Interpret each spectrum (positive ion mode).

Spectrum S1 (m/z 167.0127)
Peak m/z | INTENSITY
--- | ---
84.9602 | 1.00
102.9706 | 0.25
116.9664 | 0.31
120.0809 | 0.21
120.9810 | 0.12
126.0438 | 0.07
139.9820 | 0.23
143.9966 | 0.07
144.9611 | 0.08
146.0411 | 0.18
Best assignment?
Reads as inorganic or metal-containing ion. Confidence 0.80. RT 1.0 min.

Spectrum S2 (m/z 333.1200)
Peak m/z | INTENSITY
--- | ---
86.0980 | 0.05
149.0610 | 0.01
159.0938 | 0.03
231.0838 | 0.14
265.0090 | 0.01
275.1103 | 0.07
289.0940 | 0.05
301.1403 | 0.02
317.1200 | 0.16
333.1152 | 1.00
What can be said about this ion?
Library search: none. Formula: undetermined. RT 1.1 min.

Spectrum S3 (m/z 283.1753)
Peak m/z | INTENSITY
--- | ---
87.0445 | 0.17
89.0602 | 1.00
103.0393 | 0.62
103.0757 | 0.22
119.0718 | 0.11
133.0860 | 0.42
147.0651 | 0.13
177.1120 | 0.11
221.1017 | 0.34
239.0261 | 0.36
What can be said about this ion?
[M+H]+ of C12H26O7, probably Hexaethylene glycol, OCCOCCOCCOCCOCCOCCO. Confidence 0.71. RT 1.1 min.
Peak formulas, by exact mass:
  87.0445 C4H7O2+
  89.0602 C4H9O2+ from *CCOCCO
  103.0393 C4H7O3+
  103.0757 C5H11O2+
  147.0651 C6H11O4+
  221.1017 C9H17O6+ loss of C3H10O
Possible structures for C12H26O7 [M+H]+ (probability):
  Hexaethylene glycol, OCCOCCOCCOCCOCCOCCO, p=71%
  something else, p=29%

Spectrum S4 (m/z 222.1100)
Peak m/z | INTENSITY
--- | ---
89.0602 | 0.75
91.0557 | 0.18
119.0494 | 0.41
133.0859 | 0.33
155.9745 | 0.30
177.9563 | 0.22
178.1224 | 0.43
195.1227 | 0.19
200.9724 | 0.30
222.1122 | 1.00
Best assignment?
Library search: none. Formula: undetermined. Fragments with one fitting formula: 89.0602 C4H9O2+. Often a marker: 89.0602 (polyethylene glycol unit); isomers are possible. RT 1.1 min.

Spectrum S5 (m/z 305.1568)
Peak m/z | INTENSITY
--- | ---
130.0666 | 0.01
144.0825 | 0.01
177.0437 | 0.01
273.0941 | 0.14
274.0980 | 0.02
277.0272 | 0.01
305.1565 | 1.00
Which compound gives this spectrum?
Ion formula probably C12H26NaO7+. RT 1.1 min.

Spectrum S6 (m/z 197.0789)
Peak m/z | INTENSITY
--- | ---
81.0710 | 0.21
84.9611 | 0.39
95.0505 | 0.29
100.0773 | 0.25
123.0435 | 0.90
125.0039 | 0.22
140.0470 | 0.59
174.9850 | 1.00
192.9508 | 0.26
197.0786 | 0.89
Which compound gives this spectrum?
Ion formula probably C8H14NaO4+. RT 1.1 min.

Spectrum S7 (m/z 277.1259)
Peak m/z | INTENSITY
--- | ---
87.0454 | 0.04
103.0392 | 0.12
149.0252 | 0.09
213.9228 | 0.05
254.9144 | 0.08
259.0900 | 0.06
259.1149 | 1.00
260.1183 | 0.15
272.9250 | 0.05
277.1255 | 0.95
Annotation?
C10H22NaO7+; most likely C10H22O7 as [M+Na]+. No structure assigned. A better scan would help confirm this. Confidence 0.81. RT 1.2 min.
Peak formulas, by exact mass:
  103.0392 C4H7O3+
  259.1149 C10H20NaO6+ loss of H2O
  277.1255 C10H22NaO7+ precursor

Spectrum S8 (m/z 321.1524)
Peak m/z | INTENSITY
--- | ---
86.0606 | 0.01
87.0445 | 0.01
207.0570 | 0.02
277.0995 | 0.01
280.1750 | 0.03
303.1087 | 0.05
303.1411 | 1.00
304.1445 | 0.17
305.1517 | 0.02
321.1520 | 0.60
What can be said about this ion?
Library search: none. Formula candidates: C18H25O3S+ 0.33. Precursor loses H2O to 303.1411. RT 1.2 min.

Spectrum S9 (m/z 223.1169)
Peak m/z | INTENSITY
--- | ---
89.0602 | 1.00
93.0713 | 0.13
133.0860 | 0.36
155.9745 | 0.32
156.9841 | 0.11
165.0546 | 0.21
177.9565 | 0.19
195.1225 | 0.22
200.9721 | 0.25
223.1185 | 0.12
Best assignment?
Ion formula probably C9H19O6+. Possibly formed in the source. Confidence 0.77. RT 1.2 min.
Peak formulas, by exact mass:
  89.0602 C4H9O2+
  195.1225 C8H19O5+ loss of CO
  223.1185 C9H19O6+ precursor

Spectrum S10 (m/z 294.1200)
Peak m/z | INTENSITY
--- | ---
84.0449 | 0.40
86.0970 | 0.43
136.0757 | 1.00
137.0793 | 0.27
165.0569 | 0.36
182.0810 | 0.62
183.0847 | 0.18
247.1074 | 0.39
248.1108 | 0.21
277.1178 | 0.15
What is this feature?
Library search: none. Formula: undetermined. Fragments with one fitting formula: 86.0970 C5H12N+, 84.0449 C4H6NO+. Often a marker: 86.0970 (leucine or isoleucine immonium), 84.0449 (glutamate or glutamine fragment); isomers are possible. RT 1.3 min.

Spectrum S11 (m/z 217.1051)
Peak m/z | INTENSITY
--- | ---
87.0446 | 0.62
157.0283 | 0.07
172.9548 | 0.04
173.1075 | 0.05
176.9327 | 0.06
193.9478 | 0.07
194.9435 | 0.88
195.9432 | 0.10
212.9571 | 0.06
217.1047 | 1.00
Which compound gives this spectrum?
Reads as inorganic or metal-containing ion. Confidence 0.80. RT 1.3 min.

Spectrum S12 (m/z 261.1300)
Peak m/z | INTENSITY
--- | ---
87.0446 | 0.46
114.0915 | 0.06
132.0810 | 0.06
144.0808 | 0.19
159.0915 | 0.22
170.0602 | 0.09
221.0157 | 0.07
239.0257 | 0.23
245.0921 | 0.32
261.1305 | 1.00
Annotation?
Ion formula probably C10H22NaO6+. Another ion of the same compound would help confirm this. RT 1.3 min.

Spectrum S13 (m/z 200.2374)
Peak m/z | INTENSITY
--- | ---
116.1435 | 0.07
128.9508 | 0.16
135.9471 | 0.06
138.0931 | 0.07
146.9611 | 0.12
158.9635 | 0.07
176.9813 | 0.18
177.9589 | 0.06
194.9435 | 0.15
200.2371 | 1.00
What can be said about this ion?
Reads as inorganic or metal-containing ion. Confidence 0.80. RT 1.3 min.

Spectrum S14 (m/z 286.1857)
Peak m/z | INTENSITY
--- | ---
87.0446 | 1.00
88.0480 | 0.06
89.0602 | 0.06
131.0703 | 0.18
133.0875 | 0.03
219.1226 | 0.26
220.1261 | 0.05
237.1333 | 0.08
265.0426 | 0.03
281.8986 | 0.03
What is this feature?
C11H28NO7+; most likely C11H24O7 as [M+NH4]+. No structure assigned. Confidence 0.71. RT 1.3 min.
Peak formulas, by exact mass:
  87.0446 C4H7O2+
  89.0602 C4H9O2+
  131.0703 C6H11O3+
  219.1226 C10H19O5+ loss of CH9NO2
  237.1333 C10H21O6+ loss of CH7NO
Possible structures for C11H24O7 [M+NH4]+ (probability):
  COC(O)COCCOCCOCCOCCO, p=15%
  something else, p=85%

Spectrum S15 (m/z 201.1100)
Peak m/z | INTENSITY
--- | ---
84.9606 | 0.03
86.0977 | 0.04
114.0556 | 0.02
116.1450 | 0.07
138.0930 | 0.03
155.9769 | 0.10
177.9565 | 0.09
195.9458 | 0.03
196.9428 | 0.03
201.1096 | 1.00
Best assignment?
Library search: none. Formula: undetermined. RT 1.3 min.

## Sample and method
Species: Homo sapiens
Mass spectrometer: Q Exactive
Preparation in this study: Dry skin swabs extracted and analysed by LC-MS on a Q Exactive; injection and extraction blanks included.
Sample: time: 0 days since placement; material: skin swab, left hip (dry swab); clinical group: pre rupture
Dataset: Swabs from Forensics Body Decomposition Project
